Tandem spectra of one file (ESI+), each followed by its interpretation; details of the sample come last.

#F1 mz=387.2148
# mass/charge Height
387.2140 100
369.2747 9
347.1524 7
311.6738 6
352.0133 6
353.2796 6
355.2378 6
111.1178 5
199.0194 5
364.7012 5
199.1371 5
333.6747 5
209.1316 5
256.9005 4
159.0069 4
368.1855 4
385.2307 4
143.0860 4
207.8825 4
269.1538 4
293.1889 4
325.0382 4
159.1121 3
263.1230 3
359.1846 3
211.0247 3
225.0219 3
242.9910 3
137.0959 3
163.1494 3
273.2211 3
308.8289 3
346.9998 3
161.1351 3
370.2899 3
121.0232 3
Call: Mass differences fit C2H4 to 359.1846. Low-mass fragments fit 143.0860 C11H11+. No formula scored well. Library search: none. Observed at 418 s.

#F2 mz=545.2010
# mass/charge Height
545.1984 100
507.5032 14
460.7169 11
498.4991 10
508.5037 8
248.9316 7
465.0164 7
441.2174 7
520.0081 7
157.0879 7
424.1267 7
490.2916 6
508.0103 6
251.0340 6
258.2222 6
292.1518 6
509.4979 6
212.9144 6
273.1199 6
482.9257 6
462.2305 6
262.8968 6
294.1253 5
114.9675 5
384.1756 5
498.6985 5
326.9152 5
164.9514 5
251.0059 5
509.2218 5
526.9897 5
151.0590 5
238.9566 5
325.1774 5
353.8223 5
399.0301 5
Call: Tentative composition C26H34NaO11+. A better scan would help confirm this. Observed at 289 s.

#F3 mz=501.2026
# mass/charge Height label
325.1712 100 C20H22FN2O+
501.2039 77 C26H30FN2O7+ precursor
109.0428 48
326.1763 35
262.1033 32 C18H13FN+
234.0735 29
280.1079 15
247.0766 15
140.0690 13
339.0485 12
255.1182 12
325.2231 12
499.3065 11
336.0395 10 C14H9FN2O7+•
115.0574 10
361.9120 10
177.7876 9
220.0717 9
249.0397 9 C12H9O6+
130.0315 9
159.0289 9 C6H7O5+
412.1840 9
343.1230 8
410.9783 8
242.9171 8
332.0859 8
438.8154 8
171.0767 8 C7H11N2O3+
358.0616 8
280.0113 8
408.9688 8
146.0642 7
215.0851 7 C17H11+
357.0294 7
498.1039 7
185.0883 7
Call: Likely formula C26H29FN2O7 ([M+H]+, ion C26H30FN2O7+). A better scan would help confirm this. Observed at 246 s.

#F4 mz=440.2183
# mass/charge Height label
440.2176 100 C24H30N3O5+ precursor
412.2221 34 C23H30N3O4+
319.1302 17 C16H19N2O5+
274.1569 15 C17H22O3+•
234.1120 15 C13H16NO3+
275.1366 11
263.1376 11
163.0751 11 C10H11O2+
413.2268 7
320.1327 6
288.1704 6 C16H22N3O2+
139.0872 4 C7H11N2O+
153.0649 4
235.1144 4
438.2032 4
203.1182 3 C12H15N2O+
291.1290 3
276.1439 3
246.1620 3
230.1318 3
122.0370 3
125.0696 3
233.1279 3 C13H17N2O2+
277.1422 3
263.0876 2
189.1001 2
316.1645 2
111.0880 2
277.1152 2
134.1000 2
272.1801 2
97.0376 2
244.1421 2
205.1332 2 C12H17N2O+
278.1548 2 C19H20NO+
281.2294 2
Call: Tentative composition C24H30N3O5+. Observed at 311 s.

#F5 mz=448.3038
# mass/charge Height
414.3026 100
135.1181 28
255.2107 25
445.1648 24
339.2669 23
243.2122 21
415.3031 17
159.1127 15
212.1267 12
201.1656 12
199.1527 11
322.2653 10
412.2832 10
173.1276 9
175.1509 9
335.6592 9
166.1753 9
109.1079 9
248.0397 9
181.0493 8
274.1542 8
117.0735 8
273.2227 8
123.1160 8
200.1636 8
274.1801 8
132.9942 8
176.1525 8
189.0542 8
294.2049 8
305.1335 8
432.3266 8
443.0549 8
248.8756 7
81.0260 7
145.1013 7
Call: Mass differences fit 2 H2O to 412.2832. Low-mass fragments fit 145.1013 C11H13+. No formula scored well. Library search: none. Observed at 325 s.

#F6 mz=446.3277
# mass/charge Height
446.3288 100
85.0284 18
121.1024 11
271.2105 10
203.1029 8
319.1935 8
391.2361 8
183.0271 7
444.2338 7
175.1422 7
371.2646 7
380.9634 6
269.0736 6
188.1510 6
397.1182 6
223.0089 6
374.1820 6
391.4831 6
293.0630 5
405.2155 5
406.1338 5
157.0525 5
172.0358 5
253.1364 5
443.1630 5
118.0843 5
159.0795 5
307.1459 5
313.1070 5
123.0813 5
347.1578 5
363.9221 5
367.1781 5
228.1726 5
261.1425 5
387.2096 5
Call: Tentative composition C27H44NO4+. Observed at 448 s.

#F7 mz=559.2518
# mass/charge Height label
291.1212 100 C14H20NaO5+
184.0732 20 C9H12O4+•
292.1249 20
209.1162 7
Call: Tentative composition C28H40NaO10+. Observed at 378 s.

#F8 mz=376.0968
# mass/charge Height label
149.0710 100 C8H9N2O+
228.0340 63
210.0236 29
181.0701 27
179.0250 23
198.0743 16
180.0626 12 C4H10N3O5+
139.0657 11
134.0478 10
166.0554 9
182.0801 9
192.0196 8
365.1969 7
281.1745 7
286.0667 7
345.0954 7
149.0263 7 C5H9O3S+
149.1052 7
229.0388 7
278.9983 7
209.9527 6
115.0064 6
261.1158 6
294.1708 6
336.0528 6
275.0881 6
313.2058 6
150.0704 6
315.0979 6 C16H15N2O5+
258.1333 6
140.0643 5
151.0610 5 C5H11O5+
318.1084 5 C15H16N3O5+
334.9892 5
102.0895 5
223.9635 5
Call: [M+H]+ of C17H17N3O5S; best candidate, uncertain: COc1ccc2nc(S(=O)Cc3ncc(C(=O)O)c(OC)c3C)[nH]c2c1. Class: Benzimidazoles. Observed at 188 s.
Chance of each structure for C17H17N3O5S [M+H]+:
  COc1ccc2nc(S(=O)Cc3ncc(C(=O)O)c(OC)c3C)[nH]c2c1 (0.51)
  none of these (0.49)

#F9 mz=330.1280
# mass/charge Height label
330.1279 100 C17H20N3O2S+ precursor
182.0640 56 C9H12NOS+
149.0707 38 C8H9N2O+
151.0985 28 C9H13NO+•
150.0897 19
168.1002 15
120.0819 10 C8H10N+
328.1128 9
136.0726 8
298.1467 7
184.0603 6
166.0357 6
256.1361 6
135.0658 6
283.0873 5
282.1712 5
203.0438 5
270.1129 5
137.0022 5
209.0181 5
312.3072 5
312.9358 5
159.0810 5 C11H11O+
167.0817 5 C8H11N2O2+
171.1248 5
183.0666 4
192.9832 4
189.0562 4
211.0765 4 C14H11O2+
130.0670 4
227.9767 4
266.9005 4
296.1358 4
169.0983 4 C8H13N2O2+
109.0824 4
184.9499 4
Call: [M+H]+ of C17H19N3O2S; best candidate, uncertain: Ufiprazole, COc1ccc2nc(SCc3ncc(C)c(OC)c3C)[nH]c2c1. Observed at 229 s.
Chance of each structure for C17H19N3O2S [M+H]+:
  Ufiprazole, COc1ccc2nc(SCc3ncc(C)c(OC)c3C)[nH]c2c1 (0.58)
  none of these (0.42)

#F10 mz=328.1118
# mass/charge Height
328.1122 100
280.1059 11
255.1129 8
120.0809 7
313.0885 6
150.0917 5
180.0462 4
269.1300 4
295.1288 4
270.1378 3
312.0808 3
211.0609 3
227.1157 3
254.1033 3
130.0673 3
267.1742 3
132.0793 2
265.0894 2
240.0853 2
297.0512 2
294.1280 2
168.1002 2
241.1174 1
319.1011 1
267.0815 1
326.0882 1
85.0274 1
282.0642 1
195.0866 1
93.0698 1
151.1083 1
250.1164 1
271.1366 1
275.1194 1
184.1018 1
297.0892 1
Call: Tentative composition C17H18N3O2S+. Observed at 211 s.

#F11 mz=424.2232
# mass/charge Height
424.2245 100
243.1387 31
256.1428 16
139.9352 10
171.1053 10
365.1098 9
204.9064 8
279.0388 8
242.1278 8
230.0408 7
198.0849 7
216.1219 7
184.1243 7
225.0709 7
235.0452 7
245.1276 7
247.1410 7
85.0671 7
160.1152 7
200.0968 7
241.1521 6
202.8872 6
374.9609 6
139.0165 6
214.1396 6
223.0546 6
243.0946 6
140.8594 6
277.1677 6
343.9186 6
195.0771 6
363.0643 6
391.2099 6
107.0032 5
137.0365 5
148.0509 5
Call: The ion is C24H30N3O4+. A better scan would help confirm this. Observed at 325 s.

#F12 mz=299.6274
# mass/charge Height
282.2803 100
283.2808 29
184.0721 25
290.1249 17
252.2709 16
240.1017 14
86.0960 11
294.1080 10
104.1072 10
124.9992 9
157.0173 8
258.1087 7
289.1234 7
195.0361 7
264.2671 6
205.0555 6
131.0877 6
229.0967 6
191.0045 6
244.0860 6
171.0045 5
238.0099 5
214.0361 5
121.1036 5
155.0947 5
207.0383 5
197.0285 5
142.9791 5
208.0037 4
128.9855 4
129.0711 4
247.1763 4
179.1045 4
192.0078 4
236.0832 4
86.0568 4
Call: Low-mass fragments fit 86.0960 C5H12N+. No formula scored well. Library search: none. Observed at 430 s.

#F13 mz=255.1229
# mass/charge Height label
195.1018 100 C11H15O3+
196.1085 24
237.1124 21 C13H17O4+
181.0886 7
238.1176 7
135.0419 4
Call: Likely formula C13H18O5 ([M+H]+, ion C13H19O5+). Observed at 374 s.

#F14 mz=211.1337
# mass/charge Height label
151.1117 100 C10H15O+
211.1341 48 C12H19O3+ precursor
152.1178 11
165.1313 7
122.0717 4
Call: The ion is C12H19O3+. A better scan would help confirm this. Observed at 391 s.

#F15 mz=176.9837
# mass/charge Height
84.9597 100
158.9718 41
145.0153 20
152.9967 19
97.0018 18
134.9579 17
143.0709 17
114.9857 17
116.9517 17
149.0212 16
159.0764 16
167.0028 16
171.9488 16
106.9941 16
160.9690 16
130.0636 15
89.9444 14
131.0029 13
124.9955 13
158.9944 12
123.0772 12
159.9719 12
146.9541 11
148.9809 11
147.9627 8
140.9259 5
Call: No formula scored well. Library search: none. Observed at 93 s.

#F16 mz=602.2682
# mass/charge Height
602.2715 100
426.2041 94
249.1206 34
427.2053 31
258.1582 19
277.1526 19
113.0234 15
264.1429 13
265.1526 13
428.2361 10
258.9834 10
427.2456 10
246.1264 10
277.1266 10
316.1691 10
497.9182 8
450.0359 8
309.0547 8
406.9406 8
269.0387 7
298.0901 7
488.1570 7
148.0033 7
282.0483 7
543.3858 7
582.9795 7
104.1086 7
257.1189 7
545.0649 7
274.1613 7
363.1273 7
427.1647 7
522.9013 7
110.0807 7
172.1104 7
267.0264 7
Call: Low-mass fragments fit 113.0234 C5H5O3+. No formula scored well. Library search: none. Observed at 226 s.

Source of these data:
Species: Homo sapiens
MS platform: maXis 4G
Preparation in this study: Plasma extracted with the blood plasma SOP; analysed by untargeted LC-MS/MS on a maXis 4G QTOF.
Clinical group: healthy
Material: blood plasma
Data set: Nobel twin study blood plasma
MassIVE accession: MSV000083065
